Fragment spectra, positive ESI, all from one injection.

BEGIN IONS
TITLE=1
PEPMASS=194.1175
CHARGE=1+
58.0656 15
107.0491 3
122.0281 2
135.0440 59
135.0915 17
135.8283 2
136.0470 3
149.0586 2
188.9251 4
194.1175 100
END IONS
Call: [M]+ of C11H16NO2; best candidate, uncertain: (4-carboxyphenyl)methyl-trimethylazanium, C[N+](C)(C)Cc1ccc(C(=O)O)cc1. RT = 0.6 min.
Possible structures for C11H16NO2 [M]+ (probability): (4-carboxyphenyl)methyl-trimethylazanium, C[N+](C)(C)Cc1ccc(C(=O)O)cc1 (55%); (3-carboxyphenyl)methyl-trimethylazanium, C[N+](C)(C)Cc1cccc(C(=O)O)c1 (6%); other (39%)
Annotated peaks: 58.0656 C3H8N+; 107.0491 C7H7O+; 135.0440 C8H7O2+; 194.1175 C11H16NO2+ precursor

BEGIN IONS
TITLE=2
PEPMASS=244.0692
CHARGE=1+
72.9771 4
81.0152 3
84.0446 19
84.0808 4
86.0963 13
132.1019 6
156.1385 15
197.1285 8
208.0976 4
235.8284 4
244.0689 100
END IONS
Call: Ion formula probably C10H11N3NaO3+. Another ion of the same compound would help confirm this. RT = 0.6 min

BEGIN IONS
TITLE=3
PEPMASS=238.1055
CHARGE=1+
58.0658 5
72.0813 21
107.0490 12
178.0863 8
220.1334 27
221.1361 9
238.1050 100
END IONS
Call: Small ions: 107.0490 C7H7O+, 72.0813 C4H10N+, 58.0658 C3H8N+. RT = 0.7 min

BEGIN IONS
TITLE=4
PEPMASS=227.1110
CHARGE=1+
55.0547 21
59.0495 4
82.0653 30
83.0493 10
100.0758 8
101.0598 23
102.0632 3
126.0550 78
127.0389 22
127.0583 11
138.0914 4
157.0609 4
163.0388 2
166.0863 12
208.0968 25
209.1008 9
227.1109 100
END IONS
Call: Ion C11H16NO4+, likely [M+H]+ of C11H15NO4; structure open. The selected precursor is its M+1 isotope peak. RT = 0.7 min

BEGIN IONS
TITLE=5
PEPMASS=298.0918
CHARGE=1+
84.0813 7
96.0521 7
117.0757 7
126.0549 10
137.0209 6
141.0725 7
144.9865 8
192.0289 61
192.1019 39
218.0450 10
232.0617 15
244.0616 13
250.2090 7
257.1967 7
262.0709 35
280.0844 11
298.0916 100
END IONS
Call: Ion C13H16NO7+, likely [M+H]+ of C13H15NO7; structure open. A better scan would help confirm this. RT = 0.7 min.
Annotated peaks: 84.0813 C5H10N+; 126.0549 C6H8NO2+; 192.0289 C9H6NO4+; 192.1019 C11H14NO2+; 218.0450 C11H8NO4+; 262.0709 C13H12NO5+; 298.0916 C13H16NO7+ precursor

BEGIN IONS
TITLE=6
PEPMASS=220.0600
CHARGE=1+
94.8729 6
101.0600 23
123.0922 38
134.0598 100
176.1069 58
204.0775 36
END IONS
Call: Losses from the precursor: C3H2O3 to 134.0598. Small ions: 101.0600 C5H9O2+. RT = 0.7 min

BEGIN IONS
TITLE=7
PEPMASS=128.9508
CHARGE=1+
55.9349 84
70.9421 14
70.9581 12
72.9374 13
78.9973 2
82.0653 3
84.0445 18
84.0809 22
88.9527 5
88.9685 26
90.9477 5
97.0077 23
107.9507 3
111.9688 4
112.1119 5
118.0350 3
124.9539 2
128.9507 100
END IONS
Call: Reads as inorganic or metal-containing ion. RT = 0.7 min

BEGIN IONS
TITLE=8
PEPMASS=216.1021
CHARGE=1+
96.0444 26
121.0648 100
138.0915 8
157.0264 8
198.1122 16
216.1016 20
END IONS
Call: Ion formula probably C13H14NO2+. RT = 0.7 min.
Annotated peaks: 96.0444 C5H6NO+; 121.0648 C8H9O+; 216.1016 C13H14NO2+ precursor

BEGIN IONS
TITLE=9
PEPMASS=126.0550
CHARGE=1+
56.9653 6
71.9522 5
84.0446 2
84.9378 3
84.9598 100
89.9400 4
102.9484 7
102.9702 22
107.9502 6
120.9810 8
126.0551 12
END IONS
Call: The ion is C6H8NO2+. A better scan would help confirm this. Some main peaks are unassigned, so the spectrum may be mixed. RT = 0.7 min

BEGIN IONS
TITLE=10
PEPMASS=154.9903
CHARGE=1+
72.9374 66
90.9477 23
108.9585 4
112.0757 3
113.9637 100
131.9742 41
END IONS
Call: Reads as inorganic or metal-containing ion. RT = 0.7 min

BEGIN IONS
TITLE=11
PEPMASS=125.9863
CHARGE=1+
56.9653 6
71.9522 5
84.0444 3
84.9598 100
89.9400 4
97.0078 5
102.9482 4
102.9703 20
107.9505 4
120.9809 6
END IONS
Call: Probably not a sample metabolite as such: calcium adduct ion, CaC3H4NO2+. RT = 0.7 min

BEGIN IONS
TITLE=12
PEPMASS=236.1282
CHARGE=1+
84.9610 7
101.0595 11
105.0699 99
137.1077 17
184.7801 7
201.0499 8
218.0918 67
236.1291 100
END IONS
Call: The ion is C13H18NO3+. A better scan would help confirm this. RT = 0.9 min.
Annotated peaks: 101.0595 C5H9O2+; 105.0699 C8H9+; 236.1291 C13H18NO3+ precursor

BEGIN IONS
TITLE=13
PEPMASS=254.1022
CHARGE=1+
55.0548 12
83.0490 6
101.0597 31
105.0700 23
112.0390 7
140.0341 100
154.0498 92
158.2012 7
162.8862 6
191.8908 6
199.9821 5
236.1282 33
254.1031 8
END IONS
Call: Ion C12H16NO5+, likely [M+H]+ of C12H15NO5; structure open. RT = 1.0 min.
Annotated peaks: 55.0548 C4H7+; 83.0490 C5H7O+; 101.0597 C5H9O2+; 105.0700 C8H9+; 112.0390 C5H6NO2+; 140.0341 C6H6NO3+; 154.0498 C7H8NO3+; 254.1031 C12H16NO5+ precursor

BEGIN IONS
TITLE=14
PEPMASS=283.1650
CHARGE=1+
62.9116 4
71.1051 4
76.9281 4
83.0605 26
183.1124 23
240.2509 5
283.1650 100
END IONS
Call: Ion formula probably C14H23N2O4+. A better scan would help confirm this. RT = 1.0 min.
Annotated peaks: 83.0605 C4H7N2+; 183.1124 C9H15N2O2+; 283.1650 C14H23N2O4+ precursor

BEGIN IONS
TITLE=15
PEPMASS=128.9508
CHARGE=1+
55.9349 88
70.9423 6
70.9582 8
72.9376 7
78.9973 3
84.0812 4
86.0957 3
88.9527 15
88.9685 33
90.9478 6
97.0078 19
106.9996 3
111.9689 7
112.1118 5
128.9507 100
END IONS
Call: Reads as inorganic or metal-containing ion. RT = 1.1 min

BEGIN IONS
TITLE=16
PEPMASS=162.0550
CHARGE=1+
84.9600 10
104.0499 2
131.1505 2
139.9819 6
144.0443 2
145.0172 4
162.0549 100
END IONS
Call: Ion formula probably C9H8NO2+. RT = 1.1 min

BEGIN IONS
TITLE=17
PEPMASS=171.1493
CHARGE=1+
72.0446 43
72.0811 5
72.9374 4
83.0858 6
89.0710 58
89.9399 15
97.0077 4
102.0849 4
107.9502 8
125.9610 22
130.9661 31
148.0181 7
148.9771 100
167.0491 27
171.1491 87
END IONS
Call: Ion formula probably C9H19N2O+. RT = 1.1 min

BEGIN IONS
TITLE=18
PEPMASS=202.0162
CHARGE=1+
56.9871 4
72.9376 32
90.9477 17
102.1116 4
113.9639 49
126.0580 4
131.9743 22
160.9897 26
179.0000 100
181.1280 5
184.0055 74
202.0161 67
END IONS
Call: Probably not a sample metabolite as such: iron adduct ion, FeC6H12NO3+. RT = 1.1 min

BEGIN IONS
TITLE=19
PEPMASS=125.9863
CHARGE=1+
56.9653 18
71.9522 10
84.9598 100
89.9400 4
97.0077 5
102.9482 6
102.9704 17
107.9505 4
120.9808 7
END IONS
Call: Probably not a sample metabolite as such: calcium adduct ion, CaC3H4NO2+. RT = 1.1 min

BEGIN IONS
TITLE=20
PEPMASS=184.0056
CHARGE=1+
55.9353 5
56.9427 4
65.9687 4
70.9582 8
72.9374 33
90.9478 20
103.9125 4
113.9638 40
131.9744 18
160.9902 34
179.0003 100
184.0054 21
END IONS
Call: Reads as inorganic or metal-containing ion. RT = 1.1 min

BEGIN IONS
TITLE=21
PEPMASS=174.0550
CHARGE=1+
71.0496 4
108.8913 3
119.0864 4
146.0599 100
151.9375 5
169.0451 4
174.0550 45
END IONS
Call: [M+H]+ of C10H7NO2; best candidate, uncertain: 2-quinolinecarboxylic acid, O=C(O)c1ccc2ccccc2n1. RT = 1.2 min.
Possible structures for C10H7NO2 [M+H]+ (probability): 2-quinolinecarboxylic acid, O=C(O)c1ccc2ccccc2n1 (61%); other (39%)
Annotated peaks: 146.0599 C9H8NO+; 174.0550 C10H8NO2+ precursor

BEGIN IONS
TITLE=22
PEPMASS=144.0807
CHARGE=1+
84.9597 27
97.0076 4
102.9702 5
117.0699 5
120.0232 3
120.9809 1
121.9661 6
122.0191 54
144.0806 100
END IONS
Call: Reads as inorganic or metal-containing ion. A better scan would help confirm this. RT = 1.2 min

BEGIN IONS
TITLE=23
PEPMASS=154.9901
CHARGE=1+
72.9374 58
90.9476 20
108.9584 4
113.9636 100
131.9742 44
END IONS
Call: Reads as inorganic or metal-containing ion. RT = 1.3 min

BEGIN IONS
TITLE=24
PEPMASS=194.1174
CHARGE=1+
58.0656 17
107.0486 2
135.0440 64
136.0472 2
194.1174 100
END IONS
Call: [M]+ of C11H16NO2; best candidate, uncertain: (4-carboxyphenyl)methyl-trimethylazanium, C[N+](C)(C)Cc1ccc(C(=O)O)cc1. RT = 1.3 min.
Possible structures for C11H16NO2 [M]+ (probability): (4-carboxyphenyl)methyl-trimethylazanium, C[N+](C)(C)Cc1ccc(C(=O)O)cc1 (58%); (3-carboxyphenyl)methyl-trimethylazanium, C[N+](C)(C)Cc1cccc(C(=O)O)c1 (6%); other (36%)
Annotated peaks: 58.0656 C3H8N+; 135.0440 C8H7O2+; 194.1174 C11H16NO2+ precursor

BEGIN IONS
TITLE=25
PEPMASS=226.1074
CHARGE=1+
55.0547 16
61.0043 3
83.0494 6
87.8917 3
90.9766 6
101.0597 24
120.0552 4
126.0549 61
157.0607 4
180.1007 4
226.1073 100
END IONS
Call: Ion formula probably C11H16NO4+. RT = 1.3 min.
Possible structures for C11H15NO4 [M+H]+ (probability): 5-(3-hydroxy-2-methyl-4-oxo-1-pyridinyl)pentanoic acid, Cc1c(O)c(=O)ccn1CCCCC(=O)O (35%); other (65%)
Annotated peaks: 55.0547 C4H7+; 83.0494 C5H7O+; 101.0597 C5H9O2+; 126.0549 C6H8NO2+; 226.1073 C11H16NO4+ precursor

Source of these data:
Species: Rattus
MS platform: Q Exactive
Preparation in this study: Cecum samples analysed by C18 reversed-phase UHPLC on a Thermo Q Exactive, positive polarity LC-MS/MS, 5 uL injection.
Sample: method: C18 reversed-phase UHPLC, Q Exactive, positive mode; material: cecum
Project: SEED - Rat Cecum
Keywords: SEED, CMI, rat, cecum
Repository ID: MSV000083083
